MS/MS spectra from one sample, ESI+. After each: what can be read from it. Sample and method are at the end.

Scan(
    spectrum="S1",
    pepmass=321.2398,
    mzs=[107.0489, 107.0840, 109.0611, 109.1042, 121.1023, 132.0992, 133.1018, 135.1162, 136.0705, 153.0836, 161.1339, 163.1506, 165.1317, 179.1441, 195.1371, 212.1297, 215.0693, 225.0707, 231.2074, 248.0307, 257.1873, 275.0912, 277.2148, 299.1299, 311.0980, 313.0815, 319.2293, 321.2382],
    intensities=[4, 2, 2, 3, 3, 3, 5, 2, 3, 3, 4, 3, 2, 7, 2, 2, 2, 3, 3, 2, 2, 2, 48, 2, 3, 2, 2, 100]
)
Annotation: Tentative formulas, best first: C20H33O3+ (42% of fragment height). Low-mass fragments fit 121.1023 C9H13+. tR 439 s.

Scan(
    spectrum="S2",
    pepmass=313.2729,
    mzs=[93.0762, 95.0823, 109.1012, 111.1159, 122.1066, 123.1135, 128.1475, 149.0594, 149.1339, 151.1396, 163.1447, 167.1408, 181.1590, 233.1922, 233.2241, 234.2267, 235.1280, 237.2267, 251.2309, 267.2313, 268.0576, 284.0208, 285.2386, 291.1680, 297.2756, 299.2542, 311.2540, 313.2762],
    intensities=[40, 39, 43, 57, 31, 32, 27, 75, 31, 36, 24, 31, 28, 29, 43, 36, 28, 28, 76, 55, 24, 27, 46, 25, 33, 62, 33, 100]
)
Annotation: Ion formula probably C19H37O3+. Much of the strong signal is not assigned to this ion. tR 452 s.

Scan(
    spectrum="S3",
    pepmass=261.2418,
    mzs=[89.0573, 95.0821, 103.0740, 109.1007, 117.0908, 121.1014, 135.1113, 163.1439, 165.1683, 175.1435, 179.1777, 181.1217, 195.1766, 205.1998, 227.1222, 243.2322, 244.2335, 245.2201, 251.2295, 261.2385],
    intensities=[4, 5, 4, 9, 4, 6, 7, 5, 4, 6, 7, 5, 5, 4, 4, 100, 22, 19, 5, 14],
    label=["", "", "C5H11O2+ (loss of C10H22O)", "C8H13+ (loss of C7H20O3)", "C6H13O2+ (loss of C9H20O)", "C9H13+ (loss of C6H20O3)", "", "", "", "", "", "", "", "", "", "C15H31O2+ (loss of H2O)", "", "", "", ""]
)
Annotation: Ion formula probably C15H33O3+. A better scan would help confirm this. tR 442 s.

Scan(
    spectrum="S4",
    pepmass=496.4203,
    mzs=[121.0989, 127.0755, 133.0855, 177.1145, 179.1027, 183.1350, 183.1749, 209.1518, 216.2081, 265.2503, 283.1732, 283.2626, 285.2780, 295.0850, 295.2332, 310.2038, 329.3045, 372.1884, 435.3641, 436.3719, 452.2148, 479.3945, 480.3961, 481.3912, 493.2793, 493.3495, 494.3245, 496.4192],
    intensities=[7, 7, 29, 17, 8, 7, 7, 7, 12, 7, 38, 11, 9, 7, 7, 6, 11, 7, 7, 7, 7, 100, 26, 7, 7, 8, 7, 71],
    label=["", "C7H11O2+", "", "", "", "", "C12H23O+", "C13H21O2+", "", "C18H33O+", "C12H27O7+", "", "", "", "", "", "", "", "C24H51O6+ (loss of C2H7NO)", "", "", "C26H55O7+ (loss of NH3)", "", "", "", "", "", "C26H58NO7+ (precursor)"]
)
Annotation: Ion C26H58NO7+, likely [M+NH4]+ of C26H54O7; structure open. A better scan would help confirm this. tR 445 s.
Structure candidates for C26H54O7 [M+NH4]+, most likely first: 3,6,9,12,15,18-Hexaoxadotriacontan-1-ol, CCCCCCCCCCCCCCOCCOCCOCCOCCOCCOCCO (0.24); something else (0.76)

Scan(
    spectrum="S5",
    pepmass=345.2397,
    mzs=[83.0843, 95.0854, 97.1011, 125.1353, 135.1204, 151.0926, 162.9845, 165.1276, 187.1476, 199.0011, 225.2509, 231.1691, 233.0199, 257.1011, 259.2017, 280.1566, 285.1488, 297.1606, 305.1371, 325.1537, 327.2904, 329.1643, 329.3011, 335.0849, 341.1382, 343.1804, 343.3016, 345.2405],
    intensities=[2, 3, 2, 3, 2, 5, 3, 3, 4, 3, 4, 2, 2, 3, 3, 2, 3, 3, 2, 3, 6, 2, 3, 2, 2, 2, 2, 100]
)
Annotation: The ion is C20H34NaO3+. This ion alone may not settle the call. tR 444 s.

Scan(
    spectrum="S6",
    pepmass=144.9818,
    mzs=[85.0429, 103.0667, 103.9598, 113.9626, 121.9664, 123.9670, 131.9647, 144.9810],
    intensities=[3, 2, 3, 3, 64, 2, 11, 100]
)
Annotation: Reads as inorganic or metal-containing ion. tR 440 s.

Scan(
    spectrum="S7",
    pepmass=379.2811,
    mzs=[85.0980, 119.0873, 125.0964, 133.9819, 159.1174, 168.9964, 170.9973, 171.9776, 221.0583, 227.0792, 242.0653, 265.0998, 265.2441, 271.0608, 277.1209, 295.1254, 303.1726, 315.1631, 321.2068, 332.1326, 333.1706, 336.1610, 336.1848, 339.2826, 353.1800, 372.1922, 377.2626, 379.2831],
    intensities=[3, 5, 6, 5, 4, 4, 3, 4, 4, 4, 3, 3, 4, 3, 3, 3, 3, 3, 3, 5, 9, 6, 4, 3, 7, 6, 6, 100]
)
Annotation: The ion is C21H40NaO4+. This ion alone may not settle the call. tR 446 s.

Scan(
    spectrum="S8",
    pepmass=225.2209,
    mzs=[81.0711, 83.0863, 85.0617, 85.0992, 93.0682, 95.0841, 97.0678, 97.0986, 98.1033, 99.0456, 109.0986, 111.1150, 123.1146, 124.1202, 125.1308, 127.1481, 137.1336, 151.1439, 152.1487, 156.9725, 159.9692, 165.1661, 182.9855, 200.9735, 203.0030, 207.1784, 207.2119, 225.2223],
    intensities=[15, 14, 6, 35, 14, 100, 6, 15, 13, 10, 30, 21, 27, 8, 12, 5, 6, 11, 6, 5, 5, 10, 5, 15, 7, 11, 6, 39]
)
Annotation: The ion is C15H29O+. A better scan would help confirm this. Much of the strong signal is not assigned to this ion. tR 441 s.

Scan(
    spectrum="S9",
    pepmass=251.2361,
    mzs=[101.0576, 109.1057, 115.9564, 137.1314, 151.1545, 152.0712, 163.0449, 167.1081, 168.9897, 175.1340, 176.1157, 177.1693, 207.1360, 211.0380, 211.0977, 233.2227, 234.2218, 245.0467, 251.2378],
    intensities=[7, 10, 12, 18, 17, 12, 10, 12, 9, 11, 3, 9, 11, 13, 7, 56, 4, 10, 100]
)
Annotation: The ion is C17H31O+. A better scan would help confirm this. tR 450 s.

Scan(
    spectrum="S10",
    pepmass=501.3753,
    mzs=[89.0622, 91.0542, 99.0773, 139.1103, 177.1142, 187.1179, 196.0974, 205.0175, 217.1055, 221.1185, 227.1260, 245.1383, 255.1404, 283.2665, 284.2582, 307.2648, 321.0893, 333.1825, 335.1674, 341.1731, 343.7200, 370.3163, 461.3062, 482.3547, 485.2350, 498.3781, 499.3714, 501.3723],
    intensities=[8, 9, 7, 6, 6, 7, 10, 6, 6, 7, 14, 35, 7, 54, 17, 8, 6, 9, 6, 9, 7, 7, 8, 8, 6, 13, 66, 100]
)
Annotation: Ion formula probably C26H54NaO7+. This ion alone may not settle the call. tR 446 s.

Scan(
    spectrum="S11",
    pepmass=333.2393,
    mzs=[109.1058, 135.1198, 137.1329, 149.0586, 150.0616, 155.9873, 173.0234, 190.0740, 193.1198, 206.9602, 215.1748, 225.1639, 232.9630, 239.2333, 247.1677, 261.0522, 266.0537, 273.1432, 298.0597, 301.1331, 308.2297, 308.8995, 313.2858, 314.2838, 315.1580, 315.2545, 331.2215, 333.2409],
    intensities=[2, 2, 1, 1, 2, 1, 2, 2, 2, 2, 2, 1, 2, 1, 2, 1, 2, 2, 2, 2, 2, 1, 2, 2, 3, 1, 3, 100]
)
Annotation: The ion is C19H34NaO3+. This ion alone may not settle the call. tR 438 s.

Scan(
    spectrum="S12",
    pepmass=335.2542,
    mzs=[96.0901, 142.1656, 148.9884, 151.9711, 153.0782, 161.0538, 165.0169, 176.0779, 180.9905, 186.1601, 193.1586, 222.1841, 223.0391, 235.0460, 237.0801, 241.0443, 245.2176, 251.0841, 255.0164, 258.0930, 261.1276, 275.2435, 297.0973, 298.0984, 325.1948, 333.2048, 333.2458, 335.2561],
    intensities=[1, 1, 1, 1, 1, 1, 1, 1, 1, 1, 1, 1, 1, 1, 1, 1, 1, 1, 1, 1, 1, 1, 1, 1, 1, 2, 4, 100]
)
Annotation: Ion formula probably C19H36NaO3+. This ion alone may not settle the call. tR 450 s.

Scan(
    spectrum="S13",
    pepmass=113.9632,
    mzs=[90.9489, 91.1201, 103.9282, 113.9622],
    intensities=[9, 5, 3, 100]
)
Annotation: Reads as inorganic or metal-containing ion. A better scan would help confirm this. tR 440 s.

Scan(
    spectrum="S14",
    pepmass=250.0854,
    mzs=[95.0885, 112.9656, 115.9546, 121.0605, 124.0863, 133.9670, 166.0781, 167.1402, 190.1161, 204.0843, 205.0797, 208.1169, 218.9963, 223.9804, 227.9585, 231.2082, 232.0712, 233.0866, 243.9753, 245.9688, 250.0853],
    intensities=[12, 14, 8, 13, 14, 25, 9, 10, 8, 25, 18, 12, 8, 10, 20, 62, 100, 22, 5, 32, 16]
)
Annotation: Ion formula probably C16H12NO2+. A better scan would help confirm this. Much of the strong signal is not assigned to this ion. tR 443 s.

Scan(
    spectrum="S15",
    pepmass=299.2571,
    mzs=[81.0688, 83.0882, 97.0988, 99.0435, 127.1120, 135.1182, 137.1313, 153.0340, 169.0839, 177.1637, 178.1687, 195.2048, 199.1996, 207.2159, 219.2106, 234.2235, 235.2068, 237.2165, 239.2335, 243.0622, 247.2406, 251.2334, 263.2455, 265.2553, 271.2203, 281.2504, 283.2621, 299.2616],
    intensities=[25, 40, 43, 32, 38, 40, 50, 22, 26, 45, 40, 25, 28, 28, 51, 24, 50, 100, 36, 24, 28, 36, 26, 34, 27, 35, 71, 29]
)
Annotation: The ion is C18H35O3+. Much of the strong signal is not assigned to this ion. tR 440 s.

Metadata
Sample origin: Homo sapiens
MS platform: maXis
Preparation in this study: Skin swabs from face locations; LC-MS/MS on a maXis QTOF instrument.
Time: end of washout, week 4
Treatment: no cleanser (washout, water only)
Material: facial skin swab
Title: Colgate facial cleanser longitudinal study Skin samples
Keywords: Facial cleanser, skin, temporal
